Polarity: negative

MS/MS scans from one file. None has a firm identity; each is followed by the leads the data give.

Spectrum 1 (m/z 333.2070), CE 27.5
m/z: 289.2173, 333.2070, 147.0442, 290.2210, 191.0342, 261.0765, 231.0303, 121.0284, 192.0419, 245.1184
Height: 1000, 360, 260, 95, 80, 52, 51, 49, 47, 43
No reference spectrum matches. Formula candidates: C20H29O4- 0.60. The first would be C20H30O4 as [M-H]-. Under C20H29O4-: fragment formulas: 289.2173 C19H29O2-, 147.0442 C9H7O2-. Losses from the precursor: CO2 to 289.2173.

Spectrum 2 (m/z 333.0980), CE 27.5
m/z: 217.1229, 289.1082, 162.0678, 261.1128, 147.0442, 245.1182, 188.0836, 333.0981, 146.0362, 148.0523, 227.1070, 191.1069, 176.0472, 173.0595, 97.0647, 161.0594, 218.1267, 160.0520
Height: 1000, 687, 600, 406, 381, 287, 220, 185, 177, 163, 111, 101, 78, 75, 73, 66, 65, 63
Fragment formulas: 289.1082 C16H17O5-, 261.1128 C15H17O4-, 217.1229 C14H17O2-, 147.0442 C9H7O2-. Tentative composition C17H17O7-. Confidence 0.83.

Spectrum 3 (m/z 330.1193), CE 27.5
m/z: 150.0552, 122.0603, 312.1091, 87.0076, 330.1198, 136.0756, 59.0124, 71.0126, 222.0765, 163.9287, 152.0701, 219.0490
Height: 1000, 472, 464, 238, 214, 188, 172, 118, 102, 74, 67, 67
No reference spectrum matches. No confident formula. Losses from the precursor: H2O to 312.1091, C6H12O6 to 150.0552.

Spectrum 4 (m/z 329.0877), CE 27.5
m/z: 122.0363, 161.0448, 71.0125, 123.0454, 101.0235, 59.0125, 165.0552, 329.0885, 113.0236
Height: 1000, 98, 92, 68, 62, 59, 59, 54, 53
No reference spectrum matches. No confident formula. Low-mass fragments fit 123.0454 C7H7O2-, 122.0363 C5H4N3O-.

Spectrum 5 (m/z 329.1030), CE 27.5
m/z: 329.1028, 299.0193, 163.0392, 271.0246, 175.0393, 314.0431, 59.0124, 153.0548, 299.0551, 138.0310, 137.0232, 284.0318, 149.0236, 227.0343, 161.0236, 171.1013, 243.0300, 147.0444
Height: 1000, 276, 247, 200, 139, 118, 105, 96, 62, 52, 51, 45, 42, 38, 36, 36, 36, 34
Fragments: 175.0393 C10H7O3-, 163.0392 C9H7O3-, 153.0548 C8H9O3-. Ion formula C18H17O6-; adduct and structure open. Confidence 0.91.

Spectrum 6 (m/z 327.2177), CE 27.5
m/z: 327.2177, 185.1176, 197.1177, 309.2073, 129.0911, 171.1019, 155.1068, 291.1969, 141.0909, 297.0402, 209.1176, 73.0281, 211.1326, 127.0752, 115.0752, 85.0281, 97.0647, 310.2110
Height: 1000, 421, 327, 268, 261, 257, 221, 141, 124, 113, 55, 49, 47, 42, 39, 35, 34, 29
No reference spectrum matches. Formula candidates: C18H31O5- 0.92. The first would be C18H32O5 as [M-H]-. Under C18H31O5-: assigned ions: 309.2073 C18H29O4-, 197.1177 C11H17O3-, 185.1176 C10H17O3-, 129.0911 C7H13O2-. Losses from the precursor: H2O to 309.2073, 2 H2O to 291.1969.

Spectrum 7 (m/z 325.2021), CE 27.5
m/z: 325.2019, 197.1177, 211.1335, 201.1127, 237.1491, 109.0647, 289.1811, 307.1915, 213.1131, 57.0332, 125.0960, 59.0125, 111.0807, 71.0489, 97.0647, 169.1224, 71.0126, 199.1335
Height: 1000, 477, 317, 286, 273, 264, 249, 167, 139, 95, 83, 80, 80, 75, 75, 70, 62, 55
Assigned ions: 307.1915 C18H27O4-, 289.1811 C18H25O3-, 237.1491 C14H21O3-, 211.1335 C12H19O3-, 201.1127 C10H17O4-, 197.1177 C11H17O3-. A weak lead: FA 18:3;O3, C18H30O5, [M-H]-. Confidence 0.66.

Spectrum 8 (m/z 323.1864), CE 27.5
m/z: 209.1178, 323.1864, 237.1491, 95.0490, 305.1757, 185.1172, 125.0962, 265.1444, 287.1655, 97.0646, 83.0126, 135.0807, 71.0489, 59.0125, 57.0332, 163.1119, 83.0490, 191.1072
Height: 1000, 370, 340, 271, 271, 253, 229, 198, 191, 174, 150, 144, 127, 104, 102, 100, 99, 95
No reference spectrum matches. Formula candidates: C18H27O5- 0.93. The first would be C18H28O5 as [M-H]-. Under C18H27O5-: fragments: 305.1757 C18H25O4-, 237.1491 C14H21O3-, 209.1178 C12H17O3-, 125.0962 C8H13O-. Losses from the precursor: H2O to 305.1757, 2 H2O to 287.1655.

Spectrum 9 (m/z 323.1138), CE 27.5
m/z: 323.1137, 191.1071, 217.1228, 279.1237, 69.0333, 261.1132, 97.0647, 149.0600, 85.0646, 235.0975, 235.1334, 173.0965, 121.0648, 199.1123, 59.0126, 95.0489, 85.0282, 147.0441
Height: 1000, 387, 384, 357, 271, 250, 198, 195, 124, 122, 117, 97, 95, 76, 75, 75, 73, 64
Assigned ions: 279.1237 C15H19O5-, 217.1228 C14H17O2-, 191.1071 C12H15O2-. Likely formula C16H20O7 ([M-H]-, ion C16H19O7-). Confidence 0.80.

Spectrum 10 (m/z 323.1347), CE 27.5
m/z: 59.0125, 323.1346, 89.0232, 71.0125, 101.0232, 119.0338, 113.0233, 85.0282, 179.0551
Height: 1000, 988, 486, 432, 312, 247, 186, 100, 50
Tentative composition C13H23O9-. This spectrum alone may not be enough to confirm it.

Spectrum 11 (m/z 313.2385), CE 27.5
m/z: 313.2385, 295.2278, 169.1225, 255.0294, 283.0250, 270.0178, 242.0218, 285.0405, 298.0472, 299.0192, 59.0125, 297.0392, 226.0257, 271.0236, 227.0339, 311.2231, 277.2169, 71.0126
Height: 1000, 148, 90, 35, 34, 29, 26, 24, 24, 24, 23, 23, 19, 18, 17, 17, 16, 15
Assigned ions: 295.2278 C18H31O3-, 277.2169 C18H29O2-, 169.1225 C10H17O2-. Likely formula C18H34O4 ([M-H]-, ion C18H33O4-).

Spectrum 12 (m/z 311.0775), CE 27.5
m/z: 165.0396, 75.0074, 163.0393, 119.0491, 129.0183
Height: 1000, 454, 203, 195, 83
Tentative composition C14H15O8-. This spectrum alone may not be enough to confirm it. Confidence 0.56.

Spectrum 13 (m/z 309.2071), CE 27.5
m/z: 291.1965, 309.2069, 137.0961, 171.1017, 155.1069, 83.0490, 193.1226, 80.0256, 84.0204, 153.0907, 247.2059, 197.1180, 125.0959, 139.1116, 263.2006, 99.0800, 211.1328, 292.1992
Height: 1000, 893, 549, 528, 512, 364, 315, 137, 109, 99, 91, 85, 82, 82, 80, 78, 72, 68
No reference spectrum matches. No confident formula. Losses from the precursor: H2O to 291.1965. Low-mass fragments fit 80.0256 C3H2N3-.

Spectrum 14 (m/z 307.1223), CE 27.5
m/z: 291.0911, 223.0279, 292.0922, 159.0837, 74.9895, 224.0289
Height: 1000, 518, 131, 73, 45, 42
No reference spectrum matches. Formula candidates: C13H23O6S- 0.12.

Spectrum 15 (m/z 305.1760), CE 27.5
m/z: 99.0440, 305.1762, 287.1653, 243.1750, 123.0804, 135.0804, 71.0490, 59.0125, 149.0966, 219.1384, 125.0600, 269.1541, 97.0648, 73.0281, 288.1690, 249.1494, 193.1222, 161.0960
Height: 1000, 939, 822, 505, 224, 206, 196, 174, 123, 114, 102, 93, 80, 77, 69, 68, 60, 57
Fragment formulas: 287.1653 C18H23O3-, 243.1750 C17H23O-, 149.0966 C10H13O-. Ion formula C18H25O4-; adduct and structure open.

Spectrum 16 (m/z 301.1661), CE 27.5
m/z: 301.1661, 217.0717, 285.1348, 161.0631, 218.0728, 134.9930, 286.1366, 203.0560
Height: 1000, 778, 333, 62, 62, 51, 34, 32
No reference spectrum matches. Formula candidates: C15H25O6- 0.54. The first would be C15H26O6 as [M-H]-. Under C15H25O6-: fragment formulas: 285.1348 C14H21O6-, 217.0717 C9H13O6-, 203.0560 C8H11O6-, 134.9930 C3H3O6-.

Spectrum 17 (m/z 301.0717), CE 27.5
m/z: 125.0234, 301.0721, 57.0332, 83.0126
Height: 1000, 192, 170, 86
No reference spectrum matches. No confident formula.

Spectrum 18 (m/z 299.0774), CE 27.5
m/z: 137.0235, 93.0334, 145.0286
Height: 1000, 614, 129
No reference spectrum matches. Formula candidates: C14H11N4O4- 0.08.

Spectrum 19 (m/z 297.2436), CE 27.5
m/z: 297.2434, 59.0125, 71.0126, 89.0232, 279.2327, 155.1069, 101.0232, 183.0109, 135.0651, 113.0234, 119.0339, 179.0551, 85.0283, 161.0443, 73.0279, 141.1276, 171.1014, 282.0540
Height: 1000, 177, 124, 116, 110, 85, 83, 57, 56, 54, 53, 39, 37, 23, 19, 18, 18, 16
Peaks explained: 279.2327 C18H31O2-, 155.1069 C9H15O2-, 141.1276 C9H17O-. Ion formula C18H33O3-; adduct and structure open.

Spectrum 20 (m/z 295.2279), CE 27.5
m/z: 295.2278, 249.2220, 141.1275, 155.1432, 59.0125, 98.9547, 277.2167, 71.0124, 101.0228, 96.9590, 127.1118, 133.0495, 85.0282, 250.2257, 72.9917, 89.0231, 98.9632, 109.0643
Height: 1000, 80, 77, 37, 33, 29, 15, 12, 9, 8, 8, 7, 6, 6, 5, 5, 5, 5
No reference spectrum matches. No confident formula. Losses from the precursor: H2O to 277.2167, CH2O2 to 249.2220.

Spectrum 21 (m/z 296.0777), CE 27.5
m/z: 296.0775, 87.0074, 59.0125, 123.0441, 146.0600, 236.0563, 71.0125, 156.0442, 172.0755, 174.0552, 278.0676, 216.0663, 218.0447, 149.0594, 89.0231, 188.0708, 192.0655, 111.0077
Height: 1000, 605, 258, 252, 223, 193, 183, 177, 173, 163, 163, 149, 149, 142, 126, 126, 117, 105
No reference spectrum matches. No confident formula. Losses from the precursor: H2O to 278.0676, C2H4O2 to 236.0563.

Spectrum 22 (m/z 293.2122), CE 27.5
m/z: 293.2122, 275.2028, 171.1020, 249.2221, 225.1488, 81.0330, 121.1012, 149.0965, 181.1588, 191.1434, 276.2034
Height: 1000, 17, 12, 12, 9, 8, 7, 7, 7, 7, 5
Peaks explained: 249.2221 C17H29O-, 225.1488 C13H21O3-, 171.1020 C9H15O3-. Ion formula C18H29O3-; adduct and structure open. Class: Fatty Acyls. Confidence 1.00.

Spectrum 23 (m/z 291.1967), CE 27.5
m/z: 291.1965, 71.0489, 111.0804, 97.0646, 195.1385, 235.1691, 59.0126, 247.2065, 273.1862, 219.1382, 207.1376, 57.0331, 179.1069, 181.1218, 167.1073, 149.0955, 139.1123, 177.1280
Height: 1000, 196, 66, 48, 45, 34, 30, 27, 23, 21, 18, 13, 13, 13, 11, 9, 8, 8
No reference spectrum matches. No confident formula. Losses from the precursor: H2O to 273.1862, CO2 to 247.2065.

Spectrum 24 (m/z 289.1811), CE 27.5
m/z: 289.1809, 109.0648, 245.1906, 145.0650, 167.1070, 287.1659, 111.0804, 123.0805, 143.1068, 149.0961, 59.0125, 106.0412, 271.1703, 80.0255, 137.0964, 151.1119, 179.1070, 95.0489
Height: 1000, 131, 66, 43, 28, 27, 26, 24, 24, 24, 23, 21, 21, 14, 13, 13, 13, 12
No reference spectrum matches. No confident formula. Losses from the precursor: H2O to 271.1703, CO2 to 245.1906. Low-mass fragments fit 80.0255 C3H2N3-.

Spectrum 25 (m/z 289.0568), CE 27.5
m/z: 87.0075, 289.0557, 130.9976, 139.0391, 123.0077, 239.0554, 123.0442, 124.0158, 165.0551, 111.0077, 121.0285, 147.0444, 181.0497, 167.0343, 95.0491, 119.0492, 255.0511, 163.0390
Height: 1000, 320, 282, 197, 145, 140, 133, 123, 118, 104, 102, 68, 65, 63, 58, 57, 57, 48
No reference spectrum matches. Formula candidates: C12H9N4O5- 0.44.
